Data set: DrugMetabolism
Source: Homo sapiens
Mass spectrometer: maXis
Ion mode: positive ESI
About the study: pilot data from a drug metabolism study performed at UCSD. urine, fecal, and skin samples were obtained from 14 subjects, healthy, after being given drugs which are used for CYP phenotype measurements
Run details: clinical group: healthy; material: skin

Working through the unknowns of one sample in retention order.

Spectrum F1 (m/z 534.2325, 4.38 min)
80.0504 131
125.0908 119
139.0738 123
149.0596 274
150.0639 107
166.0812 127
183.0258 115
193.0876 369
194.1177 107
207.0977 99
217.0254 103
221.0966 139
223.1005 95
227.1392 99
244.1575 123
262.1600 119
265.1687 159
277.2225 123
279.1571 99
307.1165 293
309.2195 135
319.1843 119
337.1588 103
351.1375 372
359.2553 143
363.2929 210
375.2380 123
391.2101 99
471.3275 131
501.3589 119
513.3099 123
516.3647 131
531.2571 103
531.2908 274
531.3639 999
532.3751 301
Ion formula C27H36NO10+; adduct and structure open. This scan alone may not settle the call.

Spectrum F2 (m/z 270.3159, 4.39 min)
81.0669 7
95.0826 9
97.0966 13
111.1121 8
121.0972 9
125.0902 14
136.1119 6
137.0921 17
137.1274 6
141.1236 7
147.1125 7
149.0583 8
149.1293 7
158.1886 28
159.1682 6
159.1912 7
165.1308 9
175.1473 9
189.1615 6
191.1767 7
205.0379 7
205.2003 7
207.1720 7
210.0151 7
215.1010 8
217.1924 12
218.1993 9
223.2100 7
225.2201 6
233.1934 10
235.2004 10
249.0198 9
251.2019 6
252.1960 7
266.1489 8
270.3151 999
Ion formula probably C18H40N+.

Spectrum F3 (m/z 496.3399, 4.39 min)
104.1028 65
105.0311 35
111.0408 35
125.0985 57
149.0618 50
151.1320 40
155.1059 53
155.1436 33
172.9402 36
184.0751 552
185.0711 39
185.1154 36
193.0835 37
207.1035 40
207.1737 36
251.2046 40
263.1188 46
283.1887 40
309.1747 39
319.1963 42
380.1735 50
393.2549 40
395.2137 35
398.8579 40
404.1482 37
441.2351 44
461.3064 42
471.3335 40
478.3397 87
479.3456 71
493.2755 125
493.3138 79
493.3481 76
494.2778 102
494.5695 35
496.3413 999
Ion formula probably C24H51NO7P+.

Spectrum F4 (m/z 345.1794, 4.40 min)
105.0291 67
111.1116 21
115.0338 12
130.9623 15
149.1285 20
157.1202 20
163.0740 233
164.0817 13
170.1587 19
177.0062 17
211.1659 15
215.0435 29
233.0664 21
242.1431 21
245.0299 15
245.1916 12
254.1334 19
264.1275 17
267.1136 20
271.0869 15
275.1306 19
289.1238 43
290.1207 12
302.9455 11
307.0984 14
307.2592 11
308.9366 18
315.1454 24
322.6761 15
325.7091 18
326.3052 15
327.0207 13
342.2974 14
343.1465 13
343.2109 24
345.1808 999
Likely formula C19H24N2O4 ([M+H]+, ion C19H25N2O4+). This scan alone may not settle the call. Confidence 0.73.
Fragment ions: 345.1808 C19H25N2O4+ (precursor) | 267.1136 C16H15N2O2+ | 215.0435 C11H7N2O3+ | 163.0740 C10H11O2+ | 157.1202 C9H17O2+ | 149.1285 C6H17N2O2+ | 105.0291 C2H5N2O3+

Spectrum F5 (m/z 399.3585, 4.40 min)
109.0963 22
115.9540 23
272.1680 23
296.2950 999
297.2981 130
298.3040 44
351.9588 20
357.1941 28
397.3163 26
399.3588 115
[M+H]+ of C23H46N2O3; probably pendecamaine, CCCCCCCCCCCCCCCC(=O)NCCC[N+](C)(C)CC(=O)[O-] or a near isomer. This scan alone may not settle the call. Confidence 0.75.
Fragment ions: 399.3588 C23H47N2O3+ (precursor) | 296.2950 C19H38NO+
Chance of each structure for C23H46N2O3 [M+H]+: pendecamaine, CCCCCCCCCCCCCCCC(=O)NCCC[N+](C)(C)CC(=O)[O-] (75%) | other (25%)

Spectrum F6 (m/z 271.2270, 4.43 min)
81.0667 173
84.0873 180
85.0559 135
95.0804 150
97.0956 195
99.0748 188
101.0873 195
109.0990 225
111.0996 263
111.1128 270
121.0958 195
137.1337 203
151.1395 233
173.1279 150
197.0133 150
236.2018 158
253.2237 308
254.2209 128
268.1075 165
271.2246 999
Ion formula C16H31O3+; adduct and structure open. This scan alone may not settle the call.

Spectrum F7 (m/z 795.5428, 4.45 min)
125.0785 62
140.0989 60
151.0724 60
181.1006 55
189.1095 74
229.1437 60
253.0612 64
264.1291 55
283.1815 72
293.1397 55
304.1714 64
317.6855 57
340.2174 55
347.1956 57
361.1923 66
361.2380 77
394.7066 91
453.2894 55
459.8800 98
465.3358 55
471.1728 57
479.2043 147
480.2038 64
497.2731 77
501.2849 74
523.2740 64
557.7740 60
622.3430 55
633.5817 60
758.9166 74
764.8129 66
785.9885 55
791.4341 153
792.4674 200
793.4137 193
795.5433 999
Ion formula C39H80NaO14+; adduct and structure open. Another ion of the same compound would help confirm this.

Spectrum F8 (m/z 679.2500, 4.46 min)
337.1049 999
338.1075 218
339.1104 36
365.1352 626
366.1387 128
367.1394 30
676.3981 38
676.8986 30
Ion formula probably C38H40NaO10+. Another ion of the same compound would help confirm this. Confidence 0.57.

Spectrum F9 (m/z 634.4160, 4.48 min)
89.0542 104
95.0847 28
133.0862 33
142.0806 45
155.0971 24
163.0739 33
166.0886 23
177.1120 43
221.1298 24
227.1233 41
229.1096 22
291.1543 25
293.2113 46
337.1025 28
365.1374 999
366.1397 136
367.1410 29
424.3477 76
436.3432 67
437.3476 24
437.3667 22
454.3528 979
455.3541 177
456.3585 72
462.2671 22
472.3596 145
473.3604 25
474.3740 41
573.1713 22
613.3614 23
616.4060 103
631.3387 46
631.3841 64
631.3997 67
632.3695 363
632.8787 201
Precursor loses H2O to 616.4060, C6H10O5 to 472.3596, C6H12O6 to 454.3528. No confident formula. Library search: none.

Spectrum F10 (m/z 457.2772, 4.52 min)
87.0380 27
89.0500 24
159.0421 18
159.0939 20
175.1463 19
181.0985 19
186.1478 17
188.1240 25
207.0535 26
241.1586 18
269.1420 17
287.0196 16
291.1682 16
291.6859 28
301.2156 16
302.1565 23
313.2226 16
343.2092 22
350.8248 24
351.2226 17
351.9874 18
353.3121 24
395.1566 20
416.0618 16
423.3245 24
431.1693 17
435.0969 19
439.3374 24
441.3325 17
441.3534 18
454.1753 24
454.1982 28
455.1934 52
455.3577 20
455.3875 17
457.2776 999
Ion formula probably C22H42NaO8+. Another ion of the same compound would help confirm this.

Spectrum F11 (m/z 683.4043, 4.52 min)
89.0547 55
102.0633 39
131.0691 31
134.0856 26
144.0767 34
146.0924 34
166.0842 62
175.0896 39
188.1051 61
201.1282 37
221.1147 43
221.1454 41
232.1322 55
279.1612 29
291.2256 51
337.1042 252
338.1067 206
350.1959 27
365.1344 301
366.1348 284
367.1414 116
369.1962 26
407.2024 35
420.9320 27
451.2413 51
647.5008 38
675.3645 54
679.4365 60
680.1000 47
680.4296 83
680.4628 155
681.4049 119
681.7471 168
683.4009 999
Ion formula probably C42H55N2O6+. Another ion of the same compound would help confirm this. Confidence 0.60.
Fragment ions: 683.4009 C42H55N2O6+ (precursor) | 451.2413 C28H35O5+ | 407.2024 C29H27O2+ | 369.1962 C25H25N2O+ | 367.1414 C24H19N2O2+ | 350.1959 C19H28NO5+ | 337.1042 C20H17O5+ | 291.2256 C14H31N2O4+ | 232.1322 C14H18NO2+ | 221.1147 C13H17O3+ | 201.1282 C14H17O+ | 188.1051 C12H14NO+ | 166.0842 C9H12NO2+ | 131.0691 C6H11O3+

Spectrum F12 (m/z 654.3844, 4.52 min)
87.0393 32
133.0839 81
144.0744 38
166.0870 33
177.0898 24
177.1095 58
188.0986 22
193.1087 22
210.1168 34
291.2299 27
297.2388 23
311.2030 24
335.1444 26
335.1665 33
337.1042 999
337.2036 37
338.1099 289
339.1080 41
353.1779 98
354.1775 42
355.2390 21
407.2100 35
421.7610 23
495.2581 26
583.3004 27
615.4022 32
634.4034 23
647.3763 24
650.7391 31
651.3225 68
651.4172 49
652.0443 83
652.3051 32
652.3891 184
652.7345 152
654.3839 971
Formula candidates: C34H56NO11+ (score 0.16, explains 60%). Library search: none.

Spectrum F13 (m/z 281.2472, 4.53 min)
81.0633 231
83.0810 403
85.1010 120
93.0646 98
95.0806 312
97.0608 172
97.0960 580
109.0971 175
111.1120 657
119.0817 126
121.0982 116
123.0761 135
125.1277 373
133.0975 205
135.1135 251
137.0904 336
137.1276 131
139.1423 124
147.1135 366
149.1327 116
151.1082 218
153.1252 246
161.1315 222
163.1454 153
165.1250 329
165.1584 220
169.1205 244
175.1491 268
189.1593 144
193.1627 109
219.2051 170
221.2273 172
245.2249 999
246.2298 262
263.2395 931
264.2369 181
Ion formula C18H33O2+; adduct and structure open. This scan alone may not settle the call. Much of the strong signal is not assigned to this ion.

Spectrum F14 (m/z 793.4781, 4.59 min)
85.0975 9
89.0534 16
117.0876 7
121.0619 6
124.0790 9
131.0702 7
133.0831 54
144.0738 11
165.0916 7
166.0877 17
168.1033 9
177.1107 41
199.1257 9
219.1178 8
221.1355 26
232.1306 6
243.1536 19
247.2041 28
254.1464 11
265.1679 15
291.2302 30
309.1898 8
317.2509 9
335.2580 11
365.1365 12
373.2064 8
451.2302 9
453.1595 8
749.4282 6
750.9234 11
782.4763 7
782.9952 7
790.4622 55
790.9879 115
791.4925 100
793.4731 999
Ion formula probably C36H73O18+.

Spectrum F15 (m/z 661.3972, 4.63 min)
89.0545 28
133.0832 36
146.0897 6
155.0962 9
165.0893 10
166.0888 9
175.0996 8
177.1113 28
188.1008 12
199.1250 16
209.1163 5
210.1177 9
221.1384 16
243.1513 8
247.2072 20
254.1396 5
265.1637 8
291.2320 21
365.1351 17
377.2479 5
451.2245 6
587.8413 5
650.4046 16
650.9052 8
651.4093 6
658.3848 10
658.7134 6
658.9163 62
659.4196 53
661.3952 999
Ion formula probably C30H61O15+.

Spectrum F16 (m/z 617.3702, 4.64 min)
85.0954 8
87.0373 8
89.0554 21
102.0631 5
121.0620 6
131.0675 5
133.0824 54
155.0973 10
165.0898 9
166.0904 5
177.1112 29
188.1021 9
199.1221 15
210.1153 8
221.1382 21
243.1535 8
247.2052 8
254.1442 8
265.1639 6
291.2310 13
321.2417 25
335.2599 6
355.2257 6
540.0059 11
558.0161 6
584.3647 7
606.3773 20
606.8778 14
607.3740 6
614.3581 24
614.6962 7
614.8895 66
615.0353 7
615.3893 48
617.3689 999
Ion formula probably C28H57O14+. This scan alone may not settle the call.
